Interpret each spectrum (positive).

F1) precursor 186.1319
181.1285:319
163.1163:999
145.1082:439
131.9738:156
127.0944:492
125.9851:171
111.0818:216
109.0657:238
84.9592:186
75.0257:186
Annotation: No confident match or formula. Retention time: 3.2 min.

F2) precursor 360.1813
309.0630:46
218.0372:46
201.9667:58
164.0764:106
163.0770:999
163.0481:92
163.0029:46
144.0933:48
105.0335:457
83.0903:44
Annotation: The ion is C20H26NO5+. This scan alone may not settle the call. Some main peaks are unassigned, so the spectrum may be mixed. Retention time: 3.2 min.

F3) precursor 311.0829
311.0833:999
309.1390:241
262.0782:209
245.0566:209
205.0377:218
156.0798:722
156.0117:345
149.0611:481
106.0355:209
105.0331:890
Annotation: Tentatively Sulfadimethoxine, COc1cc(NS(=O)(=O)c2ccc(N)cc2)nc(OC)n1 or a related isomer (C12H14N4O4S, [M+H]+). Class: Benzene and substituted derivatives. Retention time: 3.2 min.
Possible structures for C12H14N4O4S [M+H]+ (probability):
Sulfadimethoxine, COc1cc(NS(=O)(=O)c2ccc(N)cc2)nc(OC)n1 (32%)
Sulfadoxine, COc1ncnc(NS(=O)(=O)c2ccc(N)cc2)c1OC (11%)
other (57%)
Fragment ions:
m/z 311.0833 C12H15N4O4S+ (precursor)
m/z 245.0566 C12H9N2O4+ (H6N2S lost)
m/z 156.0798 C11H10N+ (CH5N3O4S lost)
m/z 156.0117 C6H6NO2S+ (C6H9N3O2 lost)
m/z 149.0611 C9H9O2+ (C3H6N4O2S lost)
m/z 105.0331 C7H5O+

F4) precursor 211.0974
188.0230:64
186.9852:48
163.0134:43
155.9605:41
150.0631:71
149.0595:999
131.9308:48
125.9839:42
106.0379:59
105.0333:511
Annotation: Likely formula C11H14O4 ([M+H]+, ion C11H15O4+). This scan alone may not settle the call. Retention time: 3.2 min.
Possible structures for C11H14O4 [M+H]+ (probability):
2-(2-Hydroxyethoxy)ethyl benzoate, O=C(OCCOCCO)c1ccccc1 (31%)
2-(methoxymethoxy)ethyl benzoate, COCOCCOC(=O)c1ccccc1 (8%)
other (61%)
Fragment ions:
m/z 149.0595 C9H9O2+ (C2H6O2 lost)
m/z 105.0333 C7H5O+ (C4H10O3 lost)

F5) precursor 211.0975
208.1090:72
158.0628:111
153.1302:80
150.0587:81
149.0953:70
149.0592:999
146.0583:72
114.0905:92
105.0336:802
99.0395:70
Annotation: Likely formula C11H14O4 ([M+H]+, ion C11H15O4+). Retention time: 3.2 min.
Possible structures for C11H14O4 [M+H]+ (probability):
2-(2-Hydroxyethoxy)ethyl benzoate, O=C(OCCOCCO)c1ccccc1 (38%)
2-(methoxymethoxy)ethyl benzoate, COCOCCOC(=O)c1ccccc1 (10%)
other (52%)
Fragment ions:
m/z 149.0953 C10H13O+ (CH2O3 lost)
m/z 149.0592 C9H9O2+ (C2H6O2 lost)
m/z 105.0336 C7H5O+ (C4H10O3 lost)

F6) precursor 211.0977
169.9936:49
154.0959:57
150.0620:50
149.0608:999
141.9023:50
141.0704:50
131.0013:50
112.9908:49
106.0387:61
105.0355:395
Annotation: Likely formula C11H14O4 ([M+H]+, ion C11H15O4+). This scan alone may not settle the call. Retention time: 3.2 min.
Possible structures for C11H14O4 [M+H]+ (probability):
2-(2-Hydroxyethoxy)ethyl benzoate, O=C(OCCOCCO)c1ccccc1 (31%)
2-(methoxymethoxy)ethyl benzoate, COCOCCOC(=O)c1ccccc1 (8%)
other (61%)
Fragment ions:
m/z 149.0608 C9H9O2+ (C2H6O2 lost)

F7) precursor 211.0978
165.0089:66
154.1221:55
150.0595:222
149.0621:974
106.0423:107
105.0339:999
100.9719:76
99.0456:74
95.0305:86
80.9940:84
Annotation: The ion is C11H15O4+. This scan alone may not settle the call. Some main peaks are unassigned, so the spectrum may be mixed. Retention time: 3.2 min.

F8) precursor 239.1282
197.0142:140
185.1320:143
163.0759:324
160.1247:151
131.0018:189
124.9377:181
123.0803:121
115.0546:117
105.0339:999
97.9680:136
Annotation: Ion formula probably C13H19O4+. Retention time: 3.3 min.
Fragment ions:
m/z 163.0759 C10H11O2+ (C3H8O2 lost)
m/z 160.1247 C12H16+•
m/z 123.0803 C8H11O+ (C5H8O3 lost)
m/z 115.0546 C9H7+ (C4H12O4 lost)
m/z 105.0339 C7H5O+ (C6H14O3 lost)

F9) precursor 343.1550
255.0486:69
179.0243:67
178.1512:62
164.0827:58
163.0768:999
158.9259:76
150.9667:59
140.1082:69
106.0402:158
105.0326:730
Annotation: [M+H]+ of C20H22O5; probably Di(propylene glycol) dibenzoate, CC(COCC(C)OC(=O)c1ccccc1)OC(=O)c1ccccc1 or a near isomer. Class: Benzene and substituted derivatives. Retention time: 3.3 min.
Possible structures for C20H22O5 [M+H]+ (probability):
Di(propylene glycol) dibenzoate, CC(COCC(C)OC(=O)c1ccccc1)OC(=O)c1ccccc1 (43%)
3-(3-benzoyloxypropoxy)propyl benzoate, O=C(OCCCOCCCOC(=O)c1ccccc1)c1ccccc1 (11%)
2-(2-benzoyloxypropoxy)propyl benzoate, CC(COC(=O)c1ccccc1)OCC(C)OC(=O)c1ccccc1 (11%)
3-(2-benzoyloxypropoxy)propyl benzoate, CC(COCCCOC(=O)c1ccccc1)OC(=O)c1ccccc1 (3%)
other (32%)
Fragment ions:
m/z 163.0768 C10H11O2+ (C10H12O3 lost)
m/z 105.0326 C7H5O+

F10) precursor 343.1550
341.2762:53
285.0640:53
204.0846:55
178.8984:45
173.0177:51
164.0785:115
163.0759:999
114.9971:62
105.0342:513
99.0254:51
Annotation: Tentatively Di(propylene glycol) dibenzoate, CC(COCC(C)OC(=O)c1ccccc1)OC(=O)c1ccccc1 or a related isomer (C20H22O5, [M+H]+). Retention time: 3.4 min.
Possible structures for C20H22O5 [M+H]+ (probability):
Di(propylene glycol) dibenzoate, CC(COCC(C)OC(=O)c1ccccc1)OC(=O)c1ccccc1 (43%)
2-(2-benzoyloxypropoxy)propyl benzoate, CC(COC(=O)c1ccccc1)OCC(C)OC(=O)c1ccccc1 (22%)
3-(3-benzoyloxypropoxy)propyl benzoate, O=C(OCCCOCCCOC(=O)c1ccccc1)c1ccccc1 (11%)
other (24%)
Fragment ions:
m/z 163.0759 C10H11O2+ (C10H12O3 lost)
m/z 105.0342 C7H5O+

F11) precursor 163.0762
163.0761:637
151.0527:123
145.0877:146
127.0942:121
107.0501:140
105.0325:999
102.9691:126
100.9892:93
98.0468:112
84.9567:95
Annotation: The ion is C10H11O2+. Retention time: 3.5 min.
Possible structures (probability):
CC(C)C(=O)c1ccc(O)c(O)c1 as [M+H-H2O]+ (30%)
1-(7-methoxycyclohepta-1,3,4,6-tetraen-1-yl)ethanone, COC1=CC=C=CC=C1C(C)=O as [M+H]+ (4%)
other (66%)
Fragment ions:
m/z 163.0761 C10H11O2+ (precursor)
m/z 107.0501 C7H7O+ (C3H4O lost)
m/z 105.0325 C7H5O+ (C3H6O lost)

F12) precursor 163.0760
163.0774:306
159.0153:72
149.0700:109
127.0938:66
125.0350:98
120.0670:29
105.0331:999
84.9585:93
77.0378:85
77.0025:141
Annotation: Likely formula C10H10O2 ([M+H]+, ion C10H11O2+). Retention time: 3.5 min.
Possible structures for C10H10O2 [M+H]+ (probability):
1-(7-methoxycyclohepta-1,3,4,6-tetraen-1-yl)ethanone, COC1=CC=C=CC=C1C(C)=O (22%)
Benzoylacetone, CC(=O)CC(=O)c1ccccc1 (22%)
3-methyl-2,4-benzodioxepine, CC1OC=c2ccccc2=CO1 (10%)
Allyl benzoate, C=CCOC(=O)c1ccccc1 (7%)
other (39%)
Fragment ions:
m/z 163.0774 C10H11O2+ (precursor)
m/z 105.0331 C7H5O+ (C3H6O lost)
m/z 77.0378 C6H5+ (C4H6O2 lost)

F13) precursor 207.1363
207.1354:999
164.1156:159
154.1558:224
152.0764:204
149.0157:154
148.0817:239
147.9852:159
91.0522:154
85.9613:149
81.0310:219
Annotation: The ion is C11H20NaO2+. This ion alone may not settle the call. Retention time: 3.5 min.

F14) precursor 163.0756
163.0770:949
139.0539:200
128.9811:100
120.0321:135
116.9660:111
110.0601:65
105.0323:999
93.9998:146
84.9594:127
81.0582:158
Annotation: Ion formula probably C10H11O2+. Retention time: 3.5 min.

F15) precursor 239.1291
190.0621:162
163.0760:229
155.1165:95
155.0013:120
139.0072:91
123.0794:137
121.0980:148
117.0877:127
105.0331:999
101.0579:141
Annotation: Likely formula C13H18O4 ([M+H]+, ion C13H19O4+). Class: Benzene and substituted derivatives. This scan alone may not settle the call. Retention time: 3.5 min.
Fragment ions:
m/z 163.0760 C10H11O2+ (C3H8O2 lost)
m/z 105.0331 C7H5O+ (C6H14O3 lost)

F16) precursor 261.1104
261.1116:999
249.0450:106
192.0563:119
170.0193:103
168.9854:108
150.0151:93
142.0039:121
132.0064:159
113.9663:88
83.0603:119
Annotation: Ion formula probably C13H18NaO4+. This scan alone may not settle the call. Retention time: 3.6 min.

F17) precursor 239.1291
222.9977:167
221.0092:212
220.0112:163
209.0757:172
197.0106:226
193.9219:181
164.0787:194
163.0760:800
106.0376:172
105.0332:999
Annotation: Likely formula C13H18O4 ([M+H]+, ion C13H19O4+). Retention time: 3.6 min.

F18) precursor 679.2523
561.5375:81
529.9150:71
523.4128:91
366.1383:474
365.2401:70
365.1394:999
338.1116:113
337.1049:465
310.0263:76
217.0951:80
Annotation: Ion formula probably C36H35N6O8+. Retention time: 3.6 min.
Fragment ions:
m/z 366.1383 C22H16N5O+

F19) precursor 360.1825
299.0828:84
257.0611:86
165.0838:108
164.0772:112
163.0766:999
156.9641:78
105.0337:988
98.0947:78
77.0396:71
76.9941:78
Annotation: The ion is C20H26NO5+. This scan alone may not settle the call. Retention time: 3.7 min.
Fragment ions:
m/z 163.0766 C10H11O2+ (C10H15NO3 lost)
m/z 105.0337 C7H5O+
m/z 77.0396 C6H5+

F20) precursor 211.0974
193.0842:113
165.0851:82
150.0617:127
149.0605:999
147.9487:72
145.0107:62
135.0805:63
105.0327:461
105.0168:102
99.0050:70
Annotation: [M+H]+ of C11H14O4, probably 2-(2-Hydroxyethoxy)ethyl benzoate, O=C(OCCOCCO)c1ccccc1. Class: Benzene and substituted derivatives. This scan alone may not settle the call. Retention time: 3.7 min.
Possible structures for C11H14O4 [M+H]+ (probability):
2-(2-Hydroxyethoxy)ethyl benzoate, O=C(OCCOCCO)c1ccccc1 (77%)
other (23%)
Fragment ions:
m/z 149.0605 C9H9O2+ (C2H6O2 lost)
m/z 135.0805 C9H11O+ (C2H4O3 lost)
m/z 105.0327 C7H5O+ benzoyl

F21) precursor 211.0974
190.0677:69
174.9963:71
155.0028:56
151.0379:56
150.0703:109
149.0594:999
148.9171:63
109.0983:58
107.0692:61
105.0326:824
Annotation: [M+H]+ of C11H14O4, probably 2-(2-Hydroxyethoxy)ethyl benzoate, O=C(OCCOCCO)c1ccccc1. Class: Benzene and substituted derivatives. This scan alone may not settle the call. Retention time: 3.7 min.
Possible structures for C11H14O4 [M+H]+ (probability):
2-(2-Hydroxyethoxy)ethyl benzoate, O=C(OCCOCCO)c1ccccc1 (77%)
other (23%)
Fragment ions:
m/z 149.0594 C9H9O2+ (C2H6O2 lost)
m/z 105.0326 C7H5O+ benzoyl

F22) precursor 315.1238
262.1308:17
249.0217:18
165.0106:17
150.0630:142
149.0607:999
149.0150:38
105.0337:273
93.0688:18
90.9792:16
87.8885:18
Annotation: [M+H]+ of C18H18O5, probably Diethylene glycol dibenzoate, O=C(OCCOCCOC(=O)c1ccccc1)c1ccccc1. This scan alone may not settle the call. Retention time: 3.8 min.
Possible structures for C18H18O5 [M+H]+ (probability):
Diethylene glycol dibenzoate, O=C(OCCOCCOC(=O)c1ccccc1)c1ccccc1 (87%)
other (13%)
Fragment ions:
m/z 149.0607 C9H9O2+ (C9H10O3 lost)
m/z 105.0337 C7H5O+ benzoyl

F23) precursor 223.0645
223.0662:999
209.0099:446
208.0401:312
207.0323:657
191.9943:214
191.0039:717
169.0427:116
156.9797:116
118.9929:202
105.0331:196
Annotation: Ion formula probably C9H19S3+. This scan alone may not settle the call. Some main peaks are unassigned, so the spectrum may be mixed. Retention time: 3.8 min.

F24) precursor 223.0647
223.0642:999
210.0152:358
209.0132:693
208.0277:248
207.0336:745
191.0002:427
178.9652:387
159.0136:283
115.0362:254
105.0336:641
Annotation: Ion formula probably C9H19S3+. This scan alone may not settle the call. Some main peaks are unassigned, so the spectrum may be mixed. Retention time: 3.8 min.

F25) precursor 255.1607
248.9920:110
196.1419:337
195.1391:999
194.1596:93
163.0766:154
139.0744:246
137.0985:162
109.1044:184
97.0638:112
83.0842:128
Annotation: Ion formula probably C14H23O4+. Retention time: 3.8 min.
Fragment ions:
m/z 195.1391 C12H19O2+ (C2H4O2 lost)
m/z 139.0744 C8H11O2+ (C6H12O2 lost)
m/z 97.0638 C6H9O+ (C8H14O3 lost)

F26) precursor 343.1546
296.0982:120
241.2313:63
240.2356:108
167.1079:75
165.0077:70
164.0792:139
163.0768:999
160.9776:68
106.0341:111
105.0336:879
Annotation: Tentatively Di(propylene glycol) dibenzoate, CC(COCC(C)OC(=O)c1ccccc1)OC(=O)c1ccccc1 or a related isomer (C20H22O5, [M+H]+). This scan alone may not settle the call. Retention time: 3.9 min.
Possible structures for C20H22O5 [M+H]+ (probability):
Di(propylene glycol) dibenzoate, CC(COCC(C)OC(=O)c1ccccc1)OC(=O)c1ccccc1 (32%)
2-(2-benzoyloxypropoxy)propyl benzoate, CC(COC(=O)c1ccccc1)OCC(C)OC(=O)c1ccccc1 (21%)
3-(3-benzoyloxypropoxy)propyl benzoate, O=C(OCCCOCCCOC(=O)c1ccccc1)c1ccccc1 (8%)
other (39%)
Fragment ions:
m/z 167.1079 C10H15O2+ (C10H8O3 lost)
m/z 163.0768 C10H11O2+ (C10H12O3 lost)
m/z 105.0336 C7H5O+

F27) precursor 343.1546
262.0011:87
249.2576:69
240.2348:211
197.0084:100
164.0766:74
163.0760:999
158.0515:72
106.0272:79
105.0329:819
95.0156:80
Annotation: [M+H]+ of C20H22O5; probably Di(propylene glycol) dibenzoate, CC(COCC(C)OC(=O)c1ccccc1)OC(=O)c1ccccc1 or a near isomer. Class: Benzene and substituted derivatives. Retention time: 3.9 min.
Possible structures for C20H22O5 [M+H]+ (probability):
Di(propylene glycol) dibenzoate, CC(COCC(C)OC(=O)c1ccccc1)OC(=O)c1ccccc1 (43%)
3-(3-benzoyloxypropoxy)propyl benzoate, O=C(OCCCOCCCOC(=O)c1ccccc1)c1ccccc1 (10%)
2-(2-benzoyloxypropoxy)propyl benzoate, CC(COC(=O)c1ccccc1)OCC(C)OC(=O)c1ccccc1 (6%)
other (41%)
Fragment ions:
m/z 163.0760 C10H11O2+ (C10H12O3 lost)
m/z 105.0329 C7H5O+

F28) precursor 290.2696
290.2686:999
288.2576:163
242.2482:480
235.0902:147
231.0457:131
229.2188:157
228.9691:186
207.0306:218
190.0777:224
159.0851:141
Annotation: Ion formula probably C16H36NO3+. Some main peaks are unassigned, so the spectrum may be mixed. Retention time: 3.9 min.

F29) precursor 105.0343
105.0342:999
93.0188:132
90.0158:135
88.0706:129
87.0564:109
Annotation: Ion formula probably C7H5O+. May be an in-source fragment. Retention time: 3.9 min.

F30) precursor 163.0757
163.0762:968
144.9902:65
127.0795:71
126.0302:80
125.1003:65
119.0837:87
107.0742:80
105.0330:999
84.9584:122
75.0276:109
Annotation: Ion formula probably C10H11O2+. Retention time: 4.0 min.
Possible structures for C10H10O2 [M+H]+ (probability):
1-(7-methoxycyclohepta-1,3,4,6-tetraen-1-yl)ethanone, COC1=CC=C=CC=C1C(C)=O (12%)
Benzoylacetone, CC(=O)CC(=O)c1ccccc1 (8%)
1-hexa-1,3,5-triynoxybutan-2-ol, C#CC#CC#COCC(O)CC (7%)
Allyl benzoate, C=CCOC(=O)c1ccccc1 (6%)
other (67%)
Fragment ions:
m/z 163.0762 C10H11O2+ (precursor)
m/z 105.0330 C7H5O+ (C3H6O lost)

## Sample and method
MS platform: maXis
Study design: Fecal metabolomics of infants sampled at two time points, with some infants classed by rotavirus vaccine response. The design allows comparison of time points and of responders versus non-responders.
Sample metadata: run type: blank
Project: CMI - UVA Fecal Metabolomics 10.11.2018
Tags: CMI, GNPS, Fecal, Metabolomics
